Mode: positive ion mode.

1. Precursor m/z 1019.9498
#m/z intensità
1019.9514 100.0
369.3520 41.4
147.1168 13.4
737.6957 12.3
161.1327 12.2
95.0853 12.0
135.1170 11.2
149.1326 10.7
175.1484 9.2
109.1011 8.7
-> Ion C72H123O2+, likely [M+H]+ of C72H122O2; structure open. A better scan would help confirm this. Eluted at 1739 s.
Ranked candidates for C72H122O2 [M+H]+: CC(C)CCCC(C)C1CCC2C3CC=C4CC(CCCCCCCCC=CCCCCCCCC(=O)OC5CCC6(C)C(=CCC7C6CCC6(C)C(C(C)CCCC(C)C)CCC76)C5)CCC4(C)C3CCC12C: 25%; something else: 75%
Peaks: 95.0853 = C7H11+; 109.1011 = C8H13+; 135.1170 = C10H15+; 147.1168 = C11H15+; 149.1326 = C11H17+; 161.1327 = C12H17+; 175.1484 = C13H19+; 369.3520 = C27H45+; 737.6957 = C54H89+; 1019.9514 = C72H123O2+ (precursor)

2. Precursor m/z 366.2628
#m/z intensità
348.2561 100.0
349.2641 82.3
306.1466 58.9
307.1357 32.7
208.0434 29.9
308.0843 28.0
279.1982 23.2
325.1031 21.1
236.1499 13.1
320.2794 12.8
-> Ion formula probably C21H36NO4+. Much of the strong signal is not assigned to this ion. Eluted at 1811 s.

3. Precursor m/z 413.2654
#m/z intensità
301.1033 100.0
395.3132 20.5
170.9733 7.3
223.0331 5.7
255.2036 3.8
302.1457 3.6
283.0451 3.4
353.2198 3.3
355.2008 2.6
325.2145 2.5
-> Composition C24H38NaO4+; not identified further. Another ion of the same compound would help confirm this. Much of the strong signal is not assigned to this ion. Eluted at 1836 s.

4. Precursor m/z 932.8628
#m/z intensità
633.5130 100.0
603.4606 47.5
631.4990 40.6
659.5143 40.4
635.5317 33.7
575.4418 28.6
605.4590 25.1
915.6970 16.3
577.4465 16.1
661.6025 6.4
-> Ion formula probably C59H114NO6+. Much of the strong signal is not assigned to this ion. Eluted at 1756 s.

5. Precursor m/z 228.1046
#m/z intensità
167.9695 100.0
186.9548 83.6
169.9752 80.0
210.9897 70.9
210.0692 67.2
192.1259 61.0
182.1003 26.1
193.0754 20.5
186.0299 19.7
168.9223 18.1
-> Losses from the precursor: CH2O2 to 182.1003. No formula scored well. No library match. Eluted at 1805 s.

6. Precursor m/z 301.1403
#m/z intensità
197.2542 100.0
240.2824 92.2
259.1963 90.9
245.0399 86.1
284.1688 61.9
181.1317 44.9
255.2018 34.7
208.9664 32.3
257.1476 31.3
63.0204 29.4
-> Ion formula probably C16H22NaO4+. A better scan would help confirm this. Eluted at 1883 s.

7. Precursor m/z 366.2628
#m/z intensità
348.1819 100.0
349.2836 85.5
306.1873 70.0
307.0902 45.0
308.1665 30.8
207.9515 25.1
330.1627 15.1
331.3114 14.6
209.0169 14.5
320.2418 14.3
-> Ion formula probably C21H36NO4+. A better scan would help confirm this. Much of the strong signal is not assigned to this ion. Eluted at 1838 s.

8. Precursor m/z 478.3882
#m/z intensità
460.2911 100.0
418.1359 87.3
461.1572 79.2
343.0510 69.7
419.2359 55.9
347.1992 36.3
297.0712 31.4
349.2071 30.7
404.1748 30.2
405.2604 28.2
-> Ion formula probably C29H52NO4+. Much of the strong signal is not assigned to this ion. Eluted at 1820 s.

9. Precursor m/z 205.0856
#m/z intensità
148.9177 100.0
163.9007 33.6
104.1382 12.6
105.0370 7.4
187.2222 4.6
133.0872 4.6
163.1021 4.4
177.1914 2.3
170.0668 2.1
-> Ion formula probably C12H13O3+. A better scan would help confirm this. Much of the strong signal is not assigned to this ion. Eluted at 1865 s.

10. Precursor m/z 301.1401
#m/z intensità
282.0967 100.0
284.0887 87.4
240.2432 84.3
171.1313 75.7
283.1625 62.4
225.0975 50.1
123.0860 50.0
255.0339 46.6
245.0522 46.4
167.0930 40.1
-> Ion formula probably C16H22NaO4+. A better scan would help confirm this. Much of the strong signal is not assigned to this ion. Eluted at 1809 s.

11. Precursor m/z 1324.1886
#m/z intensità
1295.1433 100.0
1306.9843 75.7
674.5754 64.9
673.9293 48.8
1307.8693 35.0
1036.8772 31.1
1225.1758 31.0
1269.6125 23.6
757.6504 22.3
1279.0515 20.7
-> Composition C90H156NaO4+; not identified further. Another ion of the same compound would help confirm this. Much of the strong signal is not assigned to this ion. Eluted at 1737 s.

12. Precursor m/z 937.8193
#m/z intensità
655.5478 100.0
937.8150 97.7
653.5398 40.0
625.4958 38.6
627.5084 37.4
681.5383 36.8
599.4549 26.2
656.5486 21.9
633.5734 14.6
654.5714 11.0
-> Composition C59H110NaO6+; not identified further. Another ion of the same compound would help confirm this. Much of the strong signal is not assigned to this ion. Eluted at 1749 s.

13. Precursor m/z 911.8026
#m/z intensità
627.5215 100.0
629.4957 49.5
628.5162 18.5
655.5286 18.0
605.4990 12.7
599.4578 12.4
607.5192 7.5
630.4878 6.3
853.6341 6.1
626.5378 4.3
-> Composition C57H108NaO6+; not identified further. A better scan would help confirm this. Much of the strong signal is not assigned to this ion. Eluted at 1759 s.

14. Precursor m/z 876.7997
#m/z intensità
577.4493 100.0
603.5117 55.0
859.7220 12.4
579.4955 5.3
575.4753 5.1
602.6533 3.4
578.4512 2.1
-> Composition C55H106NO6+; not identified further. A better scan would help confirm this. Much of the strong signal is not assigned to this ion. Eluted at 1814 s.

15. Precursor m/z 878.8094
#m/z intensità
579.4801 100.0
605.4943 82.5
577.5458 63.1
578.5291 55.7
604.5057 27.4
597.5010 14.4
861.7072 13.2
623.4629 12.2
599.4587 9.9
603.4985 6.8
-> Ion formula probably C55H106NO6+. The selected precursor is its M+2 isotope peak. Eluted at 1744 s.

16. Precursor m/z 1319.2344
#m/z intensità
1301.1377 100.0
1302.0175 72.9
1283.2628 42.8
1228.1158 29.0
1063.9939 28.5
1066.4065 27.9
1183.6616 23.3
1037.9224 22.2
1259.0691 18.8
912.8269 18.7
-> Composition C90H160NO4+; not identified further. Another ion of the same compound would help confirm this. Eluted at 1746 s.

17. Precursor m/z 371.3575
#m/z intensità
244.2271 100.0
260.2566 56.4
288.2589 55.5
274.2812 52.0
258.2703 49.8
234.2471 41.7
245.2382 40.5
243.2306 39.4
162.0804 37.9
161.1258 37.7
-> Ion formula probably C27H45+. The selected precursor is its M+2 isotope peak. Eluted at 1736 s.

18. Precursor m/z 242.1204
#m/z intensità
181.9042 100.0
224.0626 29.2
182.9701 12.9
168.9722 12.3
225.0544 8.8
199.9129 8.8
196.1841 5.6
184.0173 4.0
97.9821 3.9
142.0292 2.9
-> Ion formula probably C12H20NO2S+. A better scan would help confirm this. Much of the strong signal is not assigned to this ion. Eluted at 1788 s.

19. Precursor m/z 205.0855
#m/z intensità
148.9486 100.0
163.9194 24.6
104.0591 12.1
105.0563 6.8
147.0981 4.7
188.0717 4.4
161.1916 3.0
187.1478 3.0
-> Ion formula probably C12H13O3+. A better scan would help confirm this. Much of the strong signal is not assigned to this ion. Eluted at 1841 s.

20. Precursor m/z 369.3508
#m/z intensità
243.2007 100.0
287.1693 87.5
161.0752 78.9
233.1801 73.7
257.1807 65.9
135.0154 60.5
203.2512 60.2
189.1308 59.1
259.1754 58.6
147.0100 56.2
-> Composition C27H45+; not identified further. A better scan would help confirm this. Much of the strong signal is not assigned to this ion. Eluted at 1825 s.

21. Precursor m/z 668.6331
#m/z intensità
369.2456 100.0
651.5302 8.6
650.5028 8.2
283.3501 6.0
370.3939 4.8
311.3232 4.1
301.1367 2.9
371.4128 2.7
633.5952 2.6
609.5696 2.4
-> Composition C45H82NO2+; not identified further. A better scan would help confirm this. Much of the strong signal is not assigned to this ion. Eluted at 1735 s.

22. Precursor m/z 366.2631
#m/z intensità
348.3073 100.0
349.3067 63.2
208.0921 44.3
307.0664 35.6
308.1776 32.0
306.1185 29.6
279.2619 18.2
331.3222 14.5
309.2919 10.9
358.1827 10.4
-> Ion formula probably C21H36NO4+. Much of the strong signal is not assigned to this ion. Eluted at 1894 s.

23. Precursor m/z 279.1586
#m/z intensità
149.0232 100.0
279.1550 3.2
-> Ion C16H23O4+, likely [M+H]+ of C16H22O4; structure open. Class: Benzene and substituted derivatives. Eluted at 1858 s.
Ranked candidates for C16H22O4 [M+H]+: Diisobutyl phthalate, CC(C)COC(=O)c1ccccc1C(=O)OCC(C)C: 24%; Dibutyl phthalate, CCCCOC(=O)c1ccccc1C(=O)OCCCC: 6%; Octyl hydrogen phthalate, CCCCCCCCOC(=O)c1ccccc1C(=O)O: 6%; something else: 64%
Peaks: 149.0232 = C8H5O3+ (loss of C8H18O)

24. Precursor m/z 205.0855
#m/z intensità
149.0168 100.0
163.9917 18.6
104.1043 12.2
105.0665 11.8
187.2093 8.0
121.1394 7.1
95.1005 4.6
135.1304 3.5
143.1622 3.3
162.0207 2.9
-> Composition C12H13O3+; not identified further. A better scan would help confirm this. Much of the strong signal is not assigned to this ion. Eluted at 1732 s.

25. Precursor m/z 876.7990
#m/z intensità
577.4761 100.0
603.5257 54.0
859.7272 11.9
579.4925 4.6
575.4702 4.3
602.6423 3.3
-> Composition C55H106NO6+; not identified further. A better scan would help confirm this. Much of the strong signal is not assigned to this ion. Eluted at 1741 s.

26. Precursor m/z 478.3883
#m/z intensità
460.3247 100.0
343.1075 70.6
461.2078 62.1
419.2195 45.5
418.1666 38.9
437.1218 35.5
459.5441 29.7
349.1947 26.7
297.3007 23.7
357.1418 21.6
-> Ion formula probably C29H52NO4+. A better scan would help confirm this. Much of the strong signal is not assigned to this ion. Eluted at 1900 s.

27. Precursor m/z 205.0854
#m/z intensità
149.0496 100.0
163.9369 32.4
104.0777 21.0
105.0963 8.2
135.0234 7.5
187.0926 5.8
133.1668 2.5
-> Ion formula probably C12H13O3+. A better scan would help confirm this. Much of the strong signal is not assigned to this ion. Eluted at 1915 s.

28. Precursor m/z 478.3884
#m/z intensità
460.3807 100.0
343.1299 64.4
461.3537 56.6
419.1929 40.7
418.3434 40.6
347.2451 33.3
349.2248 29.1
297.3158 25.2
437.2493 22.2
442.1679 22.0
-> Ion formula probably C29H52NO4+. Eluted at 1875 s.

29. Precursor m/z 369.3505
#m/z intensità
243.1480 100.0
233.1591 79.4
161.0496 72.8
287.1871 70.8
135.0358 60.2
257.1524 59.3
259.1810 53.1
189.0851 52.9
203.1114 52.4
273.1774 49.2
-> Composition C27H45+; not identified further. A better scan would help confirm this. Much of the strong signal is not assigned to this ion. Eluted at 1790 s.

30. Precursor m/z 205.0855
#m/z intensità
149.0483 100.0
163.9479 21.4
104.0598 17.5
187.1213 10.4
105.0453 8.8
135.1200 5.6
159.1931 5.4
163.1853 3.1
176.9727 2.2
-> Likely siloxane background ion. A better scan would help confirm this. Eluted at 1816 s.

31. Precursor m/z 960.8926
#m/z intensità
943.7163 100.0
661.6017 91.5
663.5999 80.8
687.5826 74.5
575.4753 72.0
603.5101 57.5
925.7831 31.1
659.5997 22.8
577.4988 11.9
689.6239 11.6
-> Composition C61H118NO6+; not identified further. Much of the strong signal is not assigned to this ion. Eluted at 1798 s.

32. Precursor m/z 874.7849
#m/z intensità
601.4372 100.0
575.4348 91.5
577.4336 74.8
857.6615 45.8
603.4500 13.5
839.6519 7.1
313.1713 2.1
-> Composition C55H104NO6+; not identified further. A better scan would help confirm this. Much of the strong signal is not assigned to this ion. Eluted at 1763 s.

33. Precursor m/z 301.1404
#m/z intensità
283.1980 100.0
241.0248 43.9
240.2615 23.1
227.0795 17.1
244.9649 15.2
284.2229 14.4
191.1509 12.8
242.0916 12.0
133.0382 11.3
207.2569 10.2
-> Ion formula probably C16H22NaO4+. A better scan would help confirm this. Much of the strong signal is not assigned to this ion. Eluted at 1858 s.

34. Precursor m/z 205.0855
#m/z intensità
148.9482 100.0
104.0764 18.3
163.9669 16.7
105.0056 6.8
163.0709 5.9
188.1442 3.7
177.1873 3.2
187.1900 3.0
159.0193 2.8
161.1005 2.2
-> Ion formula probably C12H13O3+. A better scan would help confirm this. Much of the strong signal is not assigned to this ion. Eluted at 1783 s.

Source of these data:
Source: Homo sapiens
Acquired on: LTQ Velos ETD
Material: blood plasma
Clinical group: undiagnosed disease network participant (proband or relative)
Method: LC-MS/MS lipidomics positive mode
Dataset: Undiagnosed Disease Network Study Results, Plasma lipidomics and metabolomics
